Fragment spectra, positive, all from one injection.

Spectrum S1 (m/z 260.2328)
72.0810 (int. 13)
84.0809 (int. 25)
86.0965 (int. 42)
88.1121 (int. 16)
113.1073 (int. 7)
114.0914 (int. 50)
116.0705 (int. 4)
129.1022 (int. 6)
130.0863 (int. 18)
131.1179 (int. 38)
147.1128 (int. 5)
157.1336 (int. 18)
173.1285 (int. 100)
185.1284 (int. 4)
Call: Fragments with one fitting formula: 157.1336 C8H17N2O+, 130.0863 C6H12NO2+, 114.0914 C6H12NO+, 113.1073 C6H13N2+, 88.1121 C5H14N+, 86.0965 C5H12N+, 84.0809 C5H10N+, 72.0810 C4H10N+. Possible markers: 86.0965 (leucine or isoleucine immonium), 84.0809 (lysine or pipecolate immonium). Formula candidates: C13H30N3O2+ (score 0.27, explains 90%). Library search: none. RT 29 s.

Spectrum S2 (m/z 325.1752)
100.0757 (int. 100) C5H10NO+
101.0789 (int. 2)
116.0706 (int. 2)
120.0808 (int. 52) C8H10N+
121.0842 (int. 2)
131.0491 (int. 2)
142.0863 (int. 9) C7H12NO2+
149.0597 (int. 2)
160.0969 (int. 23) C7H14NO3+
166.0863 (int. 38) C9H12NO2+
167.0896 (int. 2)
227.1028 (int. 3)
Call: Tentative composition C16H25N2O5+. Another ion of the same compound would help confirm this. RT 33 s.

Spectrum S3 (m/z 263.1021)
86.0965 (int. 6)
113.0597 (int. 14) C6H9O2+
114.0552 (int. 11) C5H8NO2+
145.0761 (int. 6) C9H9N2+
157.0760 (int. 7) C10H9N2+
170.1176 (int. 10)
183.0917 (int. 14) C12H11N2+ (loss of CH4O4)
184.0758 (int. 15) C12H10NO+ (loss of CH5NO3)
189.1023 (int. 17) C11H13N2O+ (loss of C2H2O3)
201.1023 (int. 96) C12H13N2O+ (loss of CH2O3)
203.0814 (int. 22) C11H11N2O2+ (loss of C2H4O2)
226.1441 (int. 7)
245.0915 (int. 9) C13H13N2O3+ (loss of H2O)
263.1023 (int. 100) precursor
Call: Tentative composition C13H15N2O4+. The call may need more than this one scan. RT 29 s.

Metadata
Source given for the study: environmental samples
Mass spectrometer: Q Exactive
Preparation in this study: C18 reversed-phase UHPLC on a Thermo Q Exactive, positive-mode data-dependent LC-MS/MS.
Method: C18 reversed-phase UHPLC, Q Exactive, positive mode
Title: EMP 500 Metabolomics
Tags: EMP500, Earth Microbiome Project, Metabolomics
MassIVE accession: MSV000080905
